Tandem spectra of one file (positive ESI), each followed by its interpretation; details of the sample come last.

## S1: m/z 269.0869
110.028 (39), 119.039 (38), 132.098 (28), 136.061 (267, C4H10NO4+), 136.933 (21), 137.045 (999, C5H5N4O+ from *n1cnc2c(=O)nc[nH]c21), 138.045 (113), 139.049 (28), 155.078 (28), 237.083 (21)
Result: [M+H]+ of C10H12N4O5, probably Inosine, O=c1nc[nH]c2c1ncn2C1OC(CO)C(O)C1O. Estimated probability 0.90. Retention time: 74 s.
Candidates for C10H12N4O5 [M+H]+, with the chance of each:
  Inosine, O=c1nc[nH]c2c1ncn2C1OC(CO)C(O)C1O (0.90)
  none of these (0.10)

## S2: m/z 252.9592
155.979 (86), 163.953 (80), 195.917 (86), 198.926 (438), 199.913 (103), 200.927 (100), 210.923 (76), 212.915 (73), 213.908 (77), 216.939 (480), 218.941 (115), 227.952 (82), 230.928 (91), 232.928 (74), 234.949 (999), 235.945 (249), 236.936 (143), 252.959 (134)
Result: Ranked ion formulas (unconfirmed): C7H7Cl2N2O2S+ (score 0.24, explains 58%); C9H6BrN2O2+ (score 0.14, explains 43%). Mass differences fit H2O to 234.949, 2 H2O to 216.939, 3 H2O to 198.926. Retention time: 135 s.

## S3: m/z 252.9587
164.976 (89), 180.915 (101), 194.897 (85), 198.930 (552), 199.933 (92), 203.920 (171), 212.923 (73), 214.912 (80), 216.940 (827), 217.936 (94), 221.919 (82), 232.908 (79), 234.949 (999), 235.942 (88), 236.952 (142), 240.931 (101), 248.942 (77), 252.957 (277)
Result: Likely inorganic or metal-containing ion. Estimated probability 0.80. Retention time: 190 s.

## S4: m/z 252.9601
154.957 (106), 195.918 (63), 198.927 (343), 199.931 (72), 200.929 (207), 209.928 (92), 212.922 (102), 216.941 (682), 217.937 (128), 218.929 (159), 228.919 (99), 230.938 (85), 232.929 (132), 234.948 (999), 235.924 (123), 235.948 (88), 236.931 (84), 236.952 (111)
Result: Likely inorganic or metal-containing ion. Estimated probability 0.80. Retention time: 221 s.

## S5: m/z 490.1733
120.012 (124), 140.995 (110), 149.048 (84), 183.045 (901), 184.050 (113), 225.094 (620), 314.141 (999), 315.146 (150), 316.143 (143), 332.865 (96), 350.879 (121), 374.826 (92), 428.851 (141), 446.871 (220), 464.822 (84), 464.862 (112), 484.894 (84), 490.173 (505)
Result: Ranked ion formulas (unconfirmed): C21H34NO8P2+ (score 0.22, explains 64%); C16H34N3O10P2+ (score 0.08, explains 64%). Mass differences fit C6H8O6 to 314.141. Retention time: 298 s.

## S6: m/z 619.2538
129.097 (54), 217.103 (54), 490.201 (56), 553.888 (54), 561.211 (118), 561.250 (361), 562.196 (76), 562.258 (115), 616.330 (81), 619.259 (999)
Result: Ranked ion formulas (unconfirmed): C35H39O10+ (score 0.09, explains 73%). Retention time: 307 s.

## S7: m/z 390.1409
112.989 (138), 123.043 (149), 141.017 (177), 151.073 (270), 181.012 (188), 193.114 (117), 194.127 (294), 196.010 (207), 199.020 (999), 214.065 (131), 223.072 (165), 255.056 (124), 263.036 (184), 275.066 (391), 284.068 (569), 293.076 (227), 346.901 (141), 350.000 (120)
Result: Not annotated. Retention time: 319 s.

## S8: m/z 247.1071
110.975 (498), 118.064 (242, C8H8N+), 126.970 (375), 128.987 (238), 130.062 (244), 132.081 (333, C9H10N+), 146.059 (477, C9H8NO+), 151.074 (852, C9H11O2+ (C4H4N2O lost)), 159.091 (873, C10H11N2+ (C3H4O3 lost)), 170.060 (268, C11H8NO+ (C2H7NO2 lost)), 188.070 (806, C11H10NO2+ (C2H5NO lost)), 189.067 (288, C10H9N2O2+ (C3H6O lost)), 193.122 (352), 194.127 (378), 201.100 (725, C12H13N2O+ (CH2O2 lost)), 205.063 (267), 214.065 (413), 223.074 (999)
Result: Tentatively N-Acetyltryptophan, CC(=O)NC(Cc1c[nH]c2ccccc12)C(=O)O (C13H14N2O3, [M+H]+). Likely class: Carboxylic acids and derivatives. Estimated probability 0.51. Retention time: 321 s.
Candidates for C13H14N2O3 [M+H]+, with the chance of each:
  N-Acetyltryptophan, CC(=O)NC(Cc1c[nH]c2ccccc12)C(=O)O (0.51)
  none of these (0.49)

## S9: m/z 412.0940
130.062 (52, C4H8N3O2+), 160.044 (89, C6H10NO2S+), 188.067 (52), 201.105 (83), 231.050 (99, C10H12FO3S+), 232.056 (59), 314.130 (593, C17H17FN3O2+ (H2O4S lost)), 314.840 (93), 315.125 (128), 332.137 (999, C17H19FN3O3+ from *N1CCN(c2cc3c(cc2F)c(=O)c(C(=O)O)cn3C2CC2)CC1), 333.135 (176), 342.995 (59), 352.847 (80), 373.243 (106)
Result: [M+H]+ of C17H18FN3O6S, probably sulfociprofloxacin, O=C(O)c1cn(C2CC2)c2cc(N3CCN(S(=O)(=O)O)CC3)c(F)cc2c1=O. Estimated probability 0.72. Retention time: 327 s.
Candidates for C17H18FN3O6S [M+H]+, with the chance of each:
  sulfociprofloxacin, O=C(O)c1cn(C2CC2)c2cc(N3CCN(S(=O)(=O)O)CC3)c(F)cc2c1=O (0.72)
  none of these (0.28)

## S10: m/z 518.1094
168.067 (109, C5H11FNO4+), 176.026 (97), 203.037 (279), 204.039 (72), 205.027 (87), 262.080 (78), 297.051 (128), 298.052 (73), 299.059 (72), 324.069 (999), 325.070 (287), 326.067 (343), 327.071 (141), 342.083 (291), 343.076 (99), 344.081 (151), 498.485 (92), 518.109 (805, C24H22ClFN3O7+ (precursor))
Result: Tentatively 1-hydroxymidazolam beta-glucuronide, O=C(O)C1OC(OCc2ncc3n2-c2ccc(Cl)cc2C(c2ccccc2F)=NC3)C(O)C(O)C1O or a related isomer (C24H21ClFN3O7, [M+H]+). Likely class: Benzodiazepines. Estimated probability 0.62. Retention time: 335 s.
Candidates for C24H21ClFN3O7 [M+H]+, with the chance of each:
  1-hydroxymidazolam beta-glucuronide, O=C(O)C1OC(OCc2ncc3n2-c2ccc(Cl)cc2C(c2ccccc2F)=NC3)C(O)C(O)C1O (0.62)
  4-hydroxymidazolam beta-glucuronide, Cc1ncc2n1-c1ccc(Cl)cc1C(c1ccccc1F)=NC2OC1OC(C(=O)O)C(O)C(O)C1O (0.05)
  none of these (0.33)

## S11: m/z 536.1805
114.038 (73, C5H8NS+), 115.049 (70, C4H7N2O2+), 128.052 (112, C6H10NS+), 132.045 (96, C8H6NO+), 132.080 (78, C9H10N+), 143.081 (999, C6H11N2O2+), 144.086 (67), 147.090 (87, C9H11N2+), 160.042 (304, C6H10NO2S+), 174.057 (130, C7H12NO2S+), 259.075 (70), 333.087 (111), 350.112 (466), 351.116 (137), 394.105 (278), 492.190 (83, C22H30N5O6S+ (CO2 lost)), 518.156 (65), 536.182 (127, C23H30N5O8S+ (precursor))
Result: Tentatively CCN1CCN(C(=O)NC(C(=O)NC(C(=O)O)C2NC(C(=O)O)C(C)(C)S2)c2ccccc2)C(=O)C1=O or a related isomer (C23H29N5O8S, [M+H]+). Estimated probability 0.66. Retention time: 337 s.
Candidates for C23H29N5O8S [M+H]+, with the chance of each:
  CCN1CCN(C(=O)NC(C(=O)NC(C(=O)O)C2NC(C(=O)O)C(C)(C)S2)c2ccccc2)C(=O)C1=O (0.66)
  none of these (0.34)

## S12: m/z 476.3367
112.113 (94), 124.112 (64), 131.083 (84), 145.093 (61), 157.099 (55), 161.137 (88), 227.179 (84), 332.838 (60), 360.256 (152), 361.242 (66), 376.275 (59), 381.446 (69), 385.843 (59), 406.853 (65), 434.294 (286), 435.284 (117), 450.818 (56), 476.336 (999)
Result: Fragments with one fitting formula: 124.112 C8H14N+, 112.113 C7H14N+. Retention time: 353 s.

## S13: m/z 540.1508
143.074 (44), 162.042 (47), 165.063 (328, C6H10N2NaO2+), 182.022 (222), 239.042 (118), 242.068 (57), 244.071 (41), 270.088 (57), 398.077 (999), 399.082 (283), 400.077 (80), 401.068 (43), 428.850 (53), 446.863 (60), 464.866 (44), 489.495 (55), 498.493 (94), 540.154 (112, C23H27N5NaO7S+ (precursor))
Result: Likely piperacillin, CCN1CCN(C(=O)NC(C(=O)NC2C(=O)N3C2SC(C)(C)C3C(=O)O)c2ccccc2)C(=O)C1=O or a close isomer (C23H27N5O7S, [M+Na]+). Likely class: Carboxylic acids and derivatives. Another ion of the same compound would help confirm this. Estimated probability 0.75. Retention time: 382 s.

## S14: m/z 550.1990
115.052 (122, C9H7+), 132.046 (210), 143.080 (999, C6H11N2O2+), 144.079 (140, C10H10N+), 160.043 (588, C6H10NO2S+), 173.068 (151), 178.082 (95, C5H12N3O4+), 201.066 (171), 213.064 (133), 249.085 (95, C12H13N2O4+), 259.071 (120), 333.093 (246), 334.076 (117), 376.092 (110), 408.124 (953), 409.126 (232), 410.124 (139), 550.192 (282, C24H32N5O8S+ (precursor))
Result: Tentatively CCN1CCN(C(=O)NC(C(=O)NC(C(=O)OC)C2NC(C(=O)O)C(C)(C)S2)c2ccccc2)C(=O)C1=O or a related isomer (C24H31N5O8S, [M+H]+). Estimated probability 0.60. Retention time: 389 s.
Candidates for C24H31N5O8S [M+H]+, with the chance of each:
  CCN1CCN(C(=O)NC(C(=O)NC(C(=O)OC)C2NC(C(=O)O)C(C)(C)S2)c2ccccc2)C(=O)C1=O (0.60)
  none of these (0.40)

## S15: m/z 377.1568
110.974 (36), 115.037 (26), 124.990 (29), 141.018 (45, C6H5O4+), 163.007 (32), 171.993 (27), 181.009 (86, C6H6NaO5+), 186.994 (30), 196.972 (26), 199.022 (999), 200.022 (78), 201.127 (31), 206.068 (35), 215.078 (27), 216.069 (26), 217.031 (26), 266.079 (26), 377.156 (869, C18H26NaO7+ (precursor))
Result: Tentative composition C18H26NaO7+. Estimated probability 0.52. Retention time: 409 s.
Candidates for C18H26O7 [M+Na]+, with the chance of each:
  Propofol .beta.-Glucuronide, CC(C)c1cccc(C(C)C)c1OC1OC(C(=O)O)C(O)C(O)C1O (0.22)
  none of these (0.78)

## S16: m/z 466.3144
147.115 (101, C11H15+), 157.098 (116), 171.115 (98, C13H15+), 209.134 (139, C16H17+), 212.155 (98), 213.163 (120, C16H21+), 227.155 (165), 253.198 (107), 320.244 (97, C16H34NO5+), 337.255 (209), 338.256 (253, C16H36NO6+), 370.867 (137), 412.285 (999, C26H38NO3+ (3 H2O lost)), 413.281 (369), 414.277 (139), 430.298 (669, C26H40NO4+ (2 H2O lost)), 431.297 (253), 448.299 (151, C26H42NO5+ (H2O lost))
Result: Tentatively glycocholic acid, CC(CCC(=O)NCC(=O)O)C1CCC2C3C(O)CC4CC(O)CCC4(C)C3CC(O)C12C or a related isomer (C26H43NO6, [M+H]+). Likely class: Steroids and steroid derivatives. Estimated probability 0.58. Retention time: 418 s.
Candidates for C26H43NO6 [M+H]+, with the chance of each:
  glycocholic acid, CC(CCC(=O)NCC(=O)O)C1CCC2C3C(O)CC4CC(O)CCC4(C)C3CC(O)C12C (0.11)
  CC(CCC(=O)NCC(=O)O)C1CCC2C3(O)CCC4CC(O)CCC4(C)C3CC(O)C12C (0.07)
  glycohyocholic acid, CC(CCC(=O)NCC(=O)O)C1CCC2C3C(O)C(O)C4CC(O)CCC4(C)C3CCC12C (0.04)
  none of these (0.78)

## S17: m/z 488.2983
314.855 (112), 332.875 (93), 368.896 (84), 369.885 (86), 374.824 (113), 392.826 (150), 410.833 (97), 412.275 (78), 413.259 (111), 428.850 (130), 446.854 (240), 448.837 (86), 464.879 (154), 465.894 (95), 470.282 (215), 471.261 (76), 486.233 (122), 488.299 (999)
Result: Ion formula C26H43NNaO6+; adduct and structure open. Another ion of the same compound would help confirm this. Retention time: 418 s.

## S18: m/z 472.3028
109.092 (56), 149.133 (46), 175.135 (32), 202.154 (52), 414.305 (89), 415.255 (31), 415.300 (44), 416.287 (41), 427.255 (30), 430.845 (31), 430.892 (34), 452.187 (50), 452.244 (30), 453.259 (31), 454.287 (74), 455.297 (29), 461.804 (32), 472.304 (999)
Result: Ion formula C26H43NNaO5+; adduct and structure open. Another ion of the same compound would help confirm this. Retention time: 464 s.

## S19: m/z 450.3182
119.085 (69, C9H11+), 121.093 (101), 135.115 (95, C10H15+), 145.101 (71, C11H13+), 147.115 (75, C11H15+), 149.131 (78, C11H17+), 163.113 (69), 163.144 (74), 175.148 (136, C13H19+), 177.158 (71), 201.165 (84, C15H21+), 213.158 (74), 257.197 (74), 321.257 (136, C24H33+), 339.273 (107), 414.299 (999, C26H40NO3+ (2 H2O lost)), 415.300 (349), 432.315 (396, C26H42NO4+ (H2O lost))
Result: C26H44NO5+; most likely C26H43NO5 as [M+H]+. No structure assigned. Estimated probability 0.84. Retention time: 464 s.
Candidates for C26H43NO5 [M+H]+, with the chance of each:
  glycodeoxycholic acid, CC(CCC(=O)NCC(=O)O)C1CCC2C3CCC4CC(O)CCC4(C)C3CC(O)C12C (0.30)
  Glycohyodeoxycholic acid, CC(CCC(=O)NCC(=O)O)C1CCC2C3CC(O)C4CC(O)CCC4(C)C3CCC12C (0.04)
  none of these (0.66)

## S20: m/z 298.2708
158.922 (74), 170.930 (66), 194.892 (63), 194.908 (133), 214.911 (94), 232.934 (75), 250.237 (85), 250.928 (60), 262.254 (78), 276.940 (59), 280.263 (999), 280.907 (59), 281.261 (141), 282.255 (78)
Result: Ranked ion formulas (unconfirmed): C18H36NO2+ (score 0.74, explains 33%). The first would be C18H35NO2 as [M+H]+. Under C18H36NO2+: assigned ions: 280.263 C18H34NO+, 262.254 C18H32N+. Retention time: 485 s.

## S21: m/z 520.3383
125.001 (106, C2H6O4P+), 184.072 (999), 185.078 (68, C9H13O4+), 186.062 (37), 337.259 (35), 498.463 (31), 499.004 (25), 502.318 (26), 507.499 (58), 520.335 (427, C26H51NO7P+ (precursor))
Result: C26H51NO7P+; most likely C26H50NO7P as [M+H]+. No structure assigned. Estimated probability 0.93. Retention time: 535 s.

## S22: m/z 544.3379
104.106 (47, C5H14NO+), 146.981 (84), 184.031 (48), 184.073 (999), 185.076 (98), 361.269 (47, C23H37O3+), 464.888 (48), 475.564 (60), 483.252 (118), 484.258 (56), 485.210 (52), 489.497 (56), 498.486 (91), 503.190 (68), 507.495 (82), 508.001 (53), 542.311 (218), 544.336 (278, C28H51NO7P+ (precursor))
Result: A weak lead: LPC 20:4, C28H50NO7P, [M+H]+. Estimated probability 0.69. Retention time: 536 s.

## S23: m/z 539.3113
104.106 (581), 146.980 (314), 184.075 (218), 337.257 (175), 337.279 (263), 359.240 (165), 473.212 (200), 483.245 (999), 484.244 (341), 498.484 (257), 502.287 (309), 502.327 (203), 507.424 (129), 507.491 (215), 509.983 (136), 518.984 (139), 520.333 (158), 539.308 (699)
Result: Mass differences fit C4H8 to 483.245. Fragments with one fitting formula: 104.106 C5H14NO+. Retention time: 543 s.

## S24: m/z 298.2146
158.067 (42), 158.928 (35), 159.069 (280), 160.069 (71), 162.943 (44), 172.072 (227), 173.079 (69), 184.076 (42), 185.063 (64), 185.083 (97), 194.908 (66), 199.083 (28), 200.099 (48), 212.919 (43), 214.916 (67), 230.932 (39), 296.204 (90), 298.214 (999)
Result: C20H28NO+; most likely C20H27NO as [M+H]+. No structure assigned. Retention time: 556 s.

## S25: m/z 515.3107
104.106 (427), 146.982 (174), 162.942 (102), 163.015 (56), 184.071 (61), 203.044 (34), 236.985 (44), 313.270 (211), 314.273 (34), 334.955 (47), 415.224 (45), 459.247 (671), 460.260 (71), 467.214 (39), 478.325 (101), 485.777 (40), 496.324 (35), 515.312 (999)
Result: Mass differences fit C4H8 to 459.247. Fragments with one fitting formula: 104.106 C5H14NO+. Retention time: 563 s.

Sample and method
Source given for the study: Mus musculus
Instrument: maXis 4G
Material: lung tissue
Clinical group: diseased lung
Title: Subset of metabolome from diseased human lung for protocol example
Repository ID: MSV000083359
